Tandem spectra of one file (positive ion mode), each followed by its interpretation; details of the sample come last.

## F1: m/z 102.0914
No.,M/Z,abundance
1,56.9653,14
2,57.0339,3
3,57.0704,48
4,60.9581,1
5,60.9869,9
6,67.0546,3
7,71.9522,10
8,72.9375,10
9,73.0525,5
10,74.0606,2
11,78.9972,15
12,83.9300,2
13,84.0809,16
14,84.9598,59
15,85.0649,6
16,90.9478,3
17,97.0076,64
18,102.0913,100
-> Losses from the precursor: H2O to 84.0809, CH3NO to 57.0704. Assigned ions: 85.0649 C5H9O+, 84.0809 C5H10N+, 57.0704 C4H9+. The ion is C5H12NO+. Elutes at 0.7 min.

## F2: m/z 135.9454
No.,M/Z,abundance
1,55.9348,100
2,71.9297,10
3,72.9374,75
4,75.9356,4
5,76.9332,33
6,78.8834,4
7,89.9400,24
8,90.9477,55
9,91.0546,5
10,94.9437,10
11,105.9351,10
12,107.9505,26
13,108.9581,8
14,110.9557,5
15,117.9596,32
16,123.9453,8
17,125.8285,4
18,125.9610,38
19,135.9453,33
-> Reads as inorganic or metal-containing ion. Confidence 0.80. Elutes at 1.1 min.

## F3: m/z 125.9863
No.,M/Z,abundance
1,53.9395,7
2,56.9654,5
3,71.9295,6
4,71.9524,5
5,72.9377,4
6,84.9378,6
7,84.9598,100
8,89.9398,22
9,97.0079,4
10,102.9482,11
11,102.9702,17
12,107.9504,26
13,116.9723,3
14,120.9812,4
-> Reads as inorganic or metal-containing ion. Confidence 0.80. Elutes at 0.6 min.

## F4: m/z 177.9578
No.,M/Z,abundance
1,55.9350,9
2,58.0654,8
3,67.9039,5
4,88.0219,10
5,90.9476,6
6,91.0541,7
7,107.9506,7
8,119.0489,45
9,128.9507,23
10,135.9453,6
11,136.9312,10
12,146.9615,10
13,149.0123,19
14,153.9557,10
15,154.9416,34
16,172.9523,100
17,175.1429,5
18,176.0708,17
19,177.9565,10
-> Reads as inorganic or metal-containing ion. Confidence 0.80. Elutes at 0.5 min.

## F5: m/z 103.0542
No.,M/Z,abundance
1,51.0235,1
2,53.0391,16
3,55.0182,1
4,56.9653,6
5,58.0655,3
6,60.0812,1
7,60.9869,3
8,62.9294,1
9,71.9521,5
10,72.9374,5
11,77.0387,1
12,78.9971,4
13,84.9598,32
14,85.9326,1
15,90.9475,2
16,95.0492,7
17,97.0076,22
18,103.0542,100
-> The ion is C8H7+. This ion alone may not settle the call. Elutes at 0.5 min.

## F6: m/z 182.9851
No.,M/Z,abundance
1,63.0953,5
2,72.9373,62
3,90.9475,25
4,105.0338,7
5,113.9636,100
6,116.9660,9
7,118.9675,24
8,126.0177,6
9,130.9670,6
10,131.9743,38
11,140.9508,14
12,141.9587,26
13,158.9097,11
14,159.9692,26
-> Reads as inorganic or metal-containing ion. Confidence 0.80. Elutes at 1.1 min.

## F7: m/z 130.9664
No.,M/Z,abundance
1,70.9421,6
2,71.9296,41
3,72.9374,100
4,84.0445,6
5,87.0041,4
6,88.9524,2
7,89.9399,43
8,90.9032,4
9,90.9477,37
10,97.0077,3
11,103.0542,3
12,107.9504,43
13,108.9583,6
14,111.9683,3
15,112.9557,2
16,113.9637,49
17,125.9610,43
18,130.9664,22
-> Reads as inorganic or metal-containing ion. Confidence 0.80. Elutes at 0.5 min.

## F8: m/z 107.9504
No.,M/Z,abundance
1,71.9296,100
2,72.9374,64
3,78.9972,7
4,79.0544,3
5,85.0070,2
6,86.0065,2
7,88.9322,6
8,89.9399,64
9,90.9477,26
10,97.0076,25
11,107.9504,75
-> Reads as inorganic or metal-containing ion. Confidence 0.80. Elutes at 0.6 min.

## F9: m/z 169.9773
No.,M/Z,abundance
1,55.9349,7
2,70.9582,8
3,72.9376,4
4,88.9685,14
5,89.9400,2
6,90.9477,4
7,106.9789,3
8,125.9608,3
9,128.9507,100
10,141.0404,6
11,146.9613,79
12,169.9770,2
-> Reads as inorganic or metal-containing ion. Confidence 0.80. Elutes at 0.4 min.

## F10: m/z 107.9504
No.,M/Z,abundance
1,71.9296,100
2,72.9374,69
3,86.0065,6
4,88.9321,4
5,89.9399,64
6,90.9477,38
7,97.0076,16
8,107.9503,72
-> Reads as inorganic or metal-containing ion. Confidence 0.80. Elutes at 1.1 min.

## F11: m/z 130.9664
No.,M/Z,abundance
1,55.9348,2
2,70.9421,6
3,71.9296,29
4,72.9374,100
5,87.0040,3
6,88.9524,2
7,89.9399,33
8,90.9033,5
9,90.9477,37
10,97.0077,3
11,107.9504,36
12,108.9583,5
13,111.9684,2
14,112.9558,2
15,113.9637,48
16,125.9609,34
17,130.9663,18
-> Reads as inorganic or metal-containing ion. Confidence 0.80. Elutes at 1.0 min.

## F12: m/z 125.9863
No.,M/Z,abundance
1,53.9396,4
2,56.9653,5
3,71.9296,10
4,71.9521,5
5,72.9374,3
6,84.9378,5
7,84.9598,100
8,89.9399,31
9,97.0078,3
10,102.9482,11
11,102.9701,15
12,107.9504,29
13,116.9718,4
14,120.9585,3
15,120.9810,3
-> Reads as inorganic or metal-containing ion. Confidence 0.80. Elutes at 1.1 min.

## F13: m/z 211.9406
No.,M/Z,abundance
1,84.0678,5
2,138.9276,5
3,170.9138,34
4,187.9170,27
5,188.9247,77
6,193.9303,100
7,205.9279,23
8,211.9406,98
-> Reads as inorganic or metal-containing ion. Confidence 0.80. Elutes at 0.6 min.

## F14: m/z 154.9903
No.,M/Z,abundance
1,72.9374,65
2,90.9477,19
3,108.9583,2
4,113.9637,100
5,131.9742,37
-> Reads as inorganic or metal-containing ion. Confidence 0.80. Elutes at 0.6 min.

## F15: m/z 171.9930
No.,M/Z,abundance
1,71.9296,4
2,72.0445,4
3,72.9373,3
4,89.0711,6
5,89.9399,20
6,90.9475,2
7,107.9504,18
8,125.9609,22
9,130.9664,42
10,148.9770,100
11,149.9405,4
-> Reads as inorganic or metal-containing ion. Confidence 0.80. Elutes at 0.9 min.

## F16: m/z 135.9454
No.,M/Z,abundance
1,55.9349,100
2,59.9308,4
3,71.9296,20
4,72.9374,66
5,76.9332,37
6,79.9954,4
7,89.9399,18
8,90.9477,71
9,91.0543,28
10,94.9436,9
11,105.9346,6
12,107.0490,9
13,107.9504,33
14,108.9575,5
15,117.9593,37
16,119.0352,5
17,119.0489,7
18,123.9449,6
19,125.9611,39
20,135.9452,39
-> Reads as inorganic or metal-containing ion. Confidence 0.80. Elutes at 0.6 min.

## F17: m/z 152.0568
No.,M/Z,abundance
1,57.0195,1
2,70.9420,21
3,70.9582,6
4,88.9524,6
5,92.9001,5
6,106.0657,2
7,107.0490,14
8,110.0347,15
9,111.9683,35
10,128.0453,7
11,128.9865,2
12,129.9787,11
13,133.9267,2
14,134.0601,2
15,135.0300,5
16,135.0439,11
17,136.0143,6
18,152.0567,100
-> Reads as inorganic or metal-containing ion. Confidence 0.80. Elutes at 0.5 min.

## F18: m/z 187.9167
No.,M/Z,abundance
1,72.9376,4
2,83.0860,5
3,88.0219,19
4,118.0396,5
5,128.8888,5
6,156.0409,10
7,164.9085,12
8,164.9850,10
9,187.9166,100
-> Reads as inorganic or metal-containing ion. A better scan would help confirm this. Confidence 0.78. Elutes at 0.4 min.

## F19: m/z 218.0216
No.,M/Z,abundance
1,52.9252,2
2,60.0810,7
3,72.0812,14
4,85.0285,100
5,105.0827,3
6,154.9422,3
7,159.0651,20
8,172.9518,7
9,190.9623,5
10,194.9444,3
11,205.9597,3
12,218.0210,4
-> Fragments with one fitting formula: 85.0285 C4H5O2+. Possible markers: 85.0285 (the acylcarnitine marker). Formula: undetermined. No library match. Elutes at 0.5 min.

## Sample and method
Organism or sample type: Mus musculus
Mass spectrometer: Q Exactive
Run details: extract: methanol-water (1:1); material: adrenal gland; method: C18 reverse phase, positive ESI, Q Exactive; sex: female
Data set: ABX 3D Mouse Plates 17-21
MassIVE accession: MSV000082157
